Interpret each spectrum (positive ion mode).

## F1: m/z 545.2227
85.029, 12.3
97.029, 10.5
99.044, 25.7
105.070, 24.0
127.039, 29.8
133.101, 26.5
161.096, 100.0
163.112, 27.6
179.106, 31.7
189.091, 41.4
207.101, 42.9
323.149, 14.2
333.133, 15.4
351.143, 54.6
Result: C25H37O13+; most likely C25H36O13 as [M+H]+. No structure assigned. This scan alone may not settle the call. (p = 0.83). tR 302 s.
Possible structures for C25H36O13 [M+H]+ (probability): COc1cc(C(=O)OC2OC(COC3OC(C)C(O)C(O)C3O)C(O)C(O)C2O)cc(CC=C(C)C)c1O (in silico) (0.15) | not listed (0.85)
Assigned peaks: 85.029 C4H5O2+ | 97.029 C5H5O2+ | 99.044 C5H7O2+ | 105.070 C8H9+ | 127.039 C6H7O3+ | 133.101 C10H13+ | 161.096 C11H13O+ | 163.112 C11H15O+ | 179.106 C11H15O2+ | 189.091 C12H13O2+ | 207.101 C12H15O3+ | 323.149 C17H23O6+ | 333.133 C18H21O6+ | 351.143 C18H23O7+

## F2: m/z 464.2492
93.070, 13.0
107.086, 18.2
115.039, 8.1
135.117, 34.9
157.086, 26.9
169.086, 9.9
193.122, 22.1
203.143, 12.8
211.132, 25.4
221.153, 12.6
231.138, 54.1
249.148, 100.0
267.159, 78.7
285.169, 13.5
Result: C21H38NO10+; most likely C21H34O10 as [M+NH4]+. No structure assigned. (p = 0.75). tR 307 s.
Assigned peaks: 93.070 C7H9+ | 107.086 C8H11+ | 115.039 C5H7O3+ | 135.117 C10H15+ | 157.086 C8H13O3+ | 169.086 C9H13O3+ | 193.122 C12H17O2+ | 203.143 C14H19O+ | 211.132 C12H19O3+ | 221.153 C14H21O2+ | 231.138 C15H19O2+ | 249.148 C15H21O3+ | 267.159 C15H23O4+ | 285.169 C15H25O5+

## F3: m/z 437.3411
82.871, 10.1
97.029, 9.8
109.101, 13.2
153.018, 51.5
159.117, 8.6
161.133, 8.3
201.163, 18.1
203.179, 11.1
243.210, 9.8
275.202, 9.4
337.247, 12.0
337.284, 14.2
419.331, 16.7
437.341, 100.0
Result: Ion formula probably C30H45O2+. (p = 0.60). tR 306 s.
Assigned peaks: 97.029 C5H5O2+ | 109.101 C8H13+ | 159.117 C12H15+ | 161.133 C12H17+ | 201.163 C15H21+ | 203.179 C15H23+ | 243.210 C18H27+ | 419.331 C30H43O+ (loss of H2O) | 437.341 precursor

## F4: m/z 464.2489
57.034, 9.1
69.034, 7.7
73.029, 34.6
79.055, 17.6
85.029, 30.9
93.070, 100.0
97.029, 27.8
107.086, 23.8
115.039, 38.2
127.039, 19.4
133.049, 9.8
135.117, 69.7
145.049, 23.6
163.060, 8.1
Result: Tentatively CC1(C)C2C=C(COC3OC(COC4OCC(O)(CO)C4O)C(O)C(O)C3O)CC1C2 or a related isomer (C21H34O10, [M+NH4]+). Likely class: Prenol lipids. (p = 0.51). tR 302 s.
Possible structures for C21H34O10 [M+NH4]+ (probability): CC1(C)C2CC=C(COC3OC(COC4OCC(O)(CO)C4O)C(O)C(O)C3O)C1C2 (0.07) | CC1(C)C2CC=C(COC3OC(COC4OC(CO)C(O)C4O)C(O)C(O)C3O)C1C2 (0.06) | CC1(C)C2C=C(COC3OC(COC4OCC(O)(CO)C4O)C(O)C(O)C3O)CC1C2 (0.06) | CC1(C)C2CC=C(COC3OC(COC4OCC(O)C(O)C4O)C(O)C(O)C3O)C1C2 (0.05) | not listed (0.76)
Assigned peaks: 57.034 C3H5O+ | 69.034 C4H5O+ | 73.029 C3H5O2+ | 79.055 C6H7+ | 85.029 C4H5O2+ | 93.070 C7H9+ | 97.029 C5H5O2+ | 107.086 C8H11+ | 115.039 C5H7O3+ | 127.039 C6H7O3+ | 133.049 C5H9O4+ | 135.117 C10H15+ | 145.049 C6H9O4+ | 163.060 C6H11O5+

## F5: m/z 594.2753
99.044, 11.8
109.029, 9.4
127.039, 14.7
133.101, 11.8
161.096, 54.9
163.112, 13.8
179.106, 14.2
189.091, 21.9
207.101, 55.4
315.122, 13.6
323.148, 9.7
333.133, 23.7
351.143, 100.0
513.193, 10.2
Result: C26H44NO14+; most likely C26H40O14 as [M+NH4]+. No structure assigned. (p = 0.93). tR 302 s.
Assigned peaks: 99.044 C5H7O2+ | 109.029 C6H5O2+ | 127.039 C6H7O3+ | 133.101 C10H13+ | 161.096 C11H13O+ | 163.112 C11H15O+ | 179.106 C11H15O2+ | 189.091 C12H13O2+ | 207.101 C12H15O3+ | 323.148 C17H23O6+

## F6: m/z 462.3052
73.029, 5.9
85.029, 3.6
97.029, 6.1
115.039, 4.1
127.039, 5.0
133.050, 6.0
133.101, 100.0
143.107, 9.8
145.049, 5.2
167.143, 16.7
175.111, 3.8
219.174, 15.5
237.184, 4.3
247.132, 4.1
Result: Ion formula probably C23H44NO8+. (p = 0.51). tR 305 s.
Assigned peaks: 73.029 C3H5O2+ | 97.029 C5H5O2+ | 115.039 C5H7O3+ | 127.039 C6H7O3+ | 133.050 C5H9O4+ | 133.101 C10H13+ | 143.107 C8H15O2+ | 145.049 C6H9O4+ | 167.143 C11H19O+ | 219.174 C15H23O+ | 237.184 C15H25O2+ | 247.132 C15H19O3+

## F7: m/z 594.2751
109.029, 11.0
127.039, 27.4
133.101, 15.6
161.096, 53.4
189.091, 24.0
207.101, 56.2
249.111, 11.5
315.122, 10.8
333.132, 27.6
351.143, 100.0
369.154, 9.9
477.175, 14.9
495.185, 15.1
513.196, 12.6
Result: C26H44NO14+; most likely C26H40O14 as [M+NH4]+. No structure assigned. (p = 0.92). tR 303 s.
Assigned peaks: 109.029 C6H5O2+ | 127.039 C6H7O3+ | 133.101 C10H13+ | 161.096 C11H13O+ | 189.091 C12H13O2+ | 207.101 C12H15O3+ | 249.111 C14H17O4+ | 315.122 C18H19O5+ | 369.154 C18H25O8+ | 477.175 C24H29O10+ | 495.185 C24H31O11+ (loss of C2H13NO3) | 513.196 C24H33O12+ (loss of C2H11NO2)

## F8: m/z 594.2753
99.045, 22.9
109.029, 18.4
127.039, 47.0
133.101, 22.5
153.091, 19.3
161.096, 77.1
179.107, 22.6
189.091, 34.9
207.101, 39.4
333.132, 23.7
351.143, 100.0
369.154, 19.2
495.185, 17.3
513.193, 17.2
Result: C26H44NO14+; most likely C26H40O14 as [M+NH4]+. No structure assigned. (p = 0.93). tR 304 s.
Assigned peaks: 99.045 C5H7O2+ | 109.029 C6H5O2+ | 127.039 C6H7O3+ | 133.101 C10H13+ | 153.091 C9H13O2+ | 161.096 C11H13O+ | 179.107 C11H15O2+ | 189.091 C12H13O2+ | 207.101 C12H15O3+ | 369.154 C18H25O8+ | 495.185 C24H31O11+ (loss of C2H13NO3)

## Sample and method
Organism or sample type: Cunonia capensis
Instrument: Orbitrap Fusion
Setting: botanical garden, adult live plants
Material: stem
Title: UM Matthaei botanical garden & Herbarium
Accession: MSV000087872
